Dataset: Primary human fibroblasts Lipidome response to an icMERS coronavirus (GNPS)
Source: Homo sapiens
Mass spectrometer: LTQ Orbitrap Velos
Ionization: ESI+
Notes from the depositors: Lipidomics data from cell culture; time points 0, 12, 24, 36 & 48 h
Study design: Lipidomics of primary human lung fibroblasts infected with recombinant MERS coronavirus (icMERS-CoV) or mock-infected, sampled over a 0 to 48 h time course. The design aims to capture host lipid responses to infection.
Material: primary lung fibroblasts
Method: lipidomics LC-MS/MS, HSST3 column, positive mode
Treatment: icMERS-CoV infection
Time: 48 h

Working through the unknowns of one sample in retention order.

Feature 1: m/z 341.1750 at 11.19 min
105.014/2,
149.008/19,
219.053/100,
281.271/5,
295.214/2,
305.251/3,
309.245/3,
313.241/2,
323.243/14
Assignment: Ion formula probably C21H25O4+. This scan alone may not settle the call. Some main peaks are unassigned, so the spectrum may be mixed.

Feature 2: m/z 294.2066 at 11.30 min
221.182/71,
258.273/3,
259.314/3,
277.202/100 = C17H27NO2+•,
277.990/3
Assignment: Ion formula probably C17H28NO3+. Confidence 0.83.

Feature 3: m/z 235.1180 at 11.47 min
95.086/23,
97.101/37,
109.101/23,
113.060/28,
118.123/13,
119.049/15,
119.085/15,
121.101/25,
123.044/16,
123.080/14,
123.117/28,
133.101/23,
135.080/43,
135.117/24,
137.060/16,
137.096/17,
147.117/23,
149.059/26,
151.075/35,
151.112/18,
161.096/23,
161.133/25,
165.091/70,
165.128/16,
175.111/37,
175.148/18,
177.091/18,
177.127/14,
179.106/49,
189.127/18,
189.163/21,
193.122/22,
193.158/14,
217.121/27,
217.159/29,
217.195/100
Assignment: By mass alone: 97.101 C7H13+, 95.086 C7H11+. No formula scored well. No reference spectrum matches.

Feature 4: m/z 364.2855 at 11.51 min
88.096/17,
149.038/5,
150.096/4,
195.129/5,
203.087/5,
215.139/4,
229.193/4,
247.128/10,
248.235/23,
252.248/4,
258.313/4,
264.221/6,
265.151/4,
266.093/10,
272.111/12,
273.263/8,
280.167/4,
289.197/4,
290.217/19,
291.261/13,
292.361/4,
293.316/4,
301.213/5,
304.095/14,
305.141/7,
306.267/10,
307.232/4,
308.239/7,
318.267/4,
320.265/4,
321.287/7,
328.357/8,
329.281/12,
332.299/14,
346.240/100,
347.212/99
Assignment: Ion formula probably C22H38NO3+. This scan alone may not settle the call. Some main peaks are unassigned, so the spectrum may be mixed.

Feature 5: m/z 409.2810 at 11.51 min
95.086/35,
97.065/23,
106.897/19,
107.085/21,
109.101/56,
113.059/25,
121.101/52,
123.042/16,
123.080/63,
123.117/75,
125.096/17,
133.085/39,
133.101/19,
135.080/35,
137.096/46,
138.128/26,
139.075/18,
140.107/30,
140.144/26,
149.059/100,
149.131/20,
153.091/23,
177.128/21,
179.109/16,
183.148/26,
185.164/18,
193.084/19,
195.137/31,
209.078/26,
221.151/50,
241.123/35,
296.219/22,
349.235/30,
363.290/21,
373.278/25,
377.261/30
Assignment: By mass alone: 140.144 C9H18N+, 138.128 C9H16N+, 133.101 C10H13+, 123.117 C9H15+, 121.101 C9H13+, 109.101 C8H13+, 107.085 C8H11+, 95.086 C7H11+. No formula scored well. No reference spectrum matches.

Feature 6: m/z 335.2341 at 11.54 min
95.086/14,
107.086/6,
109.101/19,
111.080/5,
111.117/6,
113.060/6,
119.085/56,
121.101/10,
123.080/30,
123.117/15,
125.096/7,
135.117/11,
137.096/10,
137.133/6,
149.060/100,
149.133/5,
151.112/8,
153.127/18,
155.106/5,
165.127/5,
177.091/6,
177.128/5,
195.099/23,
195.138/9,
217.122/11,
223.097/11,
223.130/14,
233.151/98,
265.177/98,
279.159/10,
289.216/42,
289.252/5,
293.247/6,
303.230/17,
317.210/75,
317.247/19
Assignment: By mass alone: 149.133 C11H17+, 137.133 C10H17+, 135.117 C10H15+, 123.117 C9H15+, 121.101 C9H13+, 119.085 C9H11+, 111.117 C8H15+, 109.101 C8H13+, 107.086 C8H11+, 95.086 C7H11+. No formula scored well. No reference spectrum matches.

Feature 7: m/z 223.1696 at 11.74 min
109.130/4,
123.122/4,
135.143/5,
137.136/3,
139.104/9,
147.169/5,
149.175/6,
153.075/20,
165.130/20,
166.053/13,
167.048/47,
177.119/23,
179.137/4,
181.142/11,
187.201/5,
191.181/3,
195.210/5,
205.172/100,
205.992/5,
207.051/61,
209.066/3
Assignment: The ion is C14H23O2+. This scan alone may not settle the call. Some main peaks are unassigned, so the spectrum may be mixed.

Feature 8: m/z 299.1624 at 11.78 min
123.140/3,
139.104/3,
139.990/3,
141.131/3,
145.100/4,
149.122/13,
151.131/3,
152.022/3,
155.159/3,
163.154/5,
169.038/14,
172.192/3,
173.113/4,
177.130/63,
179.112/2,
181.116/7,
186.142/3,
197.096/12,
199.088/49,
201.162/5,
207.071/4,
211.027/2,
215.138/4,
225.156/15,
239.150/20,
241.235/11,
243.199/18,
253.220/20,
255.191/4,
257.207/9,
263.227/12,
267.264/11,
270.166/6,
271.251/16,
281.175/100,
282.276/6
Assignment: Ion formula probably C17H24NaO3+. This ion alone may not settle the call. Some main peaks are unassigned, so the spectrum may be mixed.

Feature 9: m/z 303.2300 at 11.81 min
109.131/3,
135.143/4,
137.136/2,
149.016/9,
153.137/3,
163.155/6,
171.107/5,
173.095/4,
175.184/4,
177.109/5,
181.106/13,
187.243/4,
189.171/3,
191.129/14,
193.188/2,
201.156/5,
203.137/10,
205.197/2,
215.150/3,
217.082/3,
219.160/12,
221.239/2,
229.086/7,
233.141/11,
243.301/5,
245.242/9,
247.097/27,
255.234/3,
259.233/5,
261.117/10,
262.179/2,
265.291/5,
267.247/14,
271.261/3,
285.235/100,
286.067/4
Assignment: Ion formula probably C18H32NaO2+. This ion alone may not settle the call.

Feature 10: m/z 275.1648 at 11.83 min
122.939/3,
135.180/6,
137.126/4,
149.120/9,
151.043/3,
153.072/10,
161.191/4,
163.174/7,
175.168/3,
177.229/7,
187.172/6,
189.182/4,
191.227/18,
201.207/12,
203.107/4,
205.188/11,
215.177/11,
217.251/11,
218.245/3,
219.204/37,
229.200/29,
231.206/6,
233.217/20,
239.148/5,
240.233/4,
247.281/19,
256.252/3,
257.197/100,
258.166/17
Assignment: Ion formula probably C17H23O3+. This scan alone may not settle the call. Some main peaks are unassigned, so the spectrum may be mixed.

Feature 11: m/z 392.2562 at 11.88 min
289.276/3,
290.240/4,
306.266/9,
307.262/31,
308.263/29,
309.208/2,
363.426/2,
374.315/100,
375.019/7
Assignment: The ion is C21H34N3O4+. This scan alone may not settle the call. Some main peaks are unassigned, so the spectrum may be mixed.

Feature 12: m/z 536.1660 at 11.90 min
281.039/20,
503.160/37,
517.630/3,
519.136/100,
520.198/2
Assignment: Likely siloxane background ion. This scan alone may not settle the call. Confidence 0.93.

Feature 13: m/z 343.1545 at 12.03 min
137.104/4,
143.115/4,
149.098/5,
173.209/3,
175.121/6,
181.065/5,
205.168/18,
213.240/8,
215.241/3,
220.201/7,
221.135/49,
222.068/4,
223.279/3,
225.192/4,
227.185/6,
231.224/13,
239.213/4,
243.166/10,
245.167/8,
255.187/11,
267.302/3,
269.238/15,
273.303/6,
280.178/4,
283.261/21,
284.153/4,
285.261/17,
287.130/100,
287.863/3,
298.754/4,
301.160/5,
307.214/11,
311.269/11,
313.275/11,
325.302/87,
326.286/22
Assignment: Ion formula probably C20H23O5+. Some main peaks are unassigned, so the spectrum may be mixed.

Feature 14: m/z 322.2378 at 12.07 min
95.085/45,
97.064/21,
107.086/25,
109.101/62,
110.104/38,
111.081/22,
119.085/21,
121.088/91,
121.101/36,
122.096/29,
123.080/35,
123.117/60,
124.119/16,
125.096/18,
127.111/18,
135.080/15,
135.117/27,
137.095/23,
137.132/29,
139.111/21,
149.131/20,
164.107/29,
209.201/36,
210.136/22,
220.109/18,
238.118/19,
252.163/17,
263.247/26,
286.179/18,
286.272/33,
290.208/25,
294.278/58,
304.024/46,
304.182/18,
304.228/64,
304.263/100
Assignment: Mass differences fit H2O to 304.228. By mass alone: 137.132 C10H17+, 135.117 C10H15+, 123.117 C9H15+, 122.096 C8H12N+, 121.101 C9H13+, 111.081 C7H11O+, 109.101 C8H13+, 107.086 C8H11+, 95.085 C7H11+. No formula scored well. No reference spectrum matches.

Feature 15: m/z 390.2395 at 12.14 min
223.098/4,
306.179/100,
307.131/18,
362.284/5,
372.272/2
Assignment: Ion formula probably C21H32N3O4+. This scan alone may not settle the call.
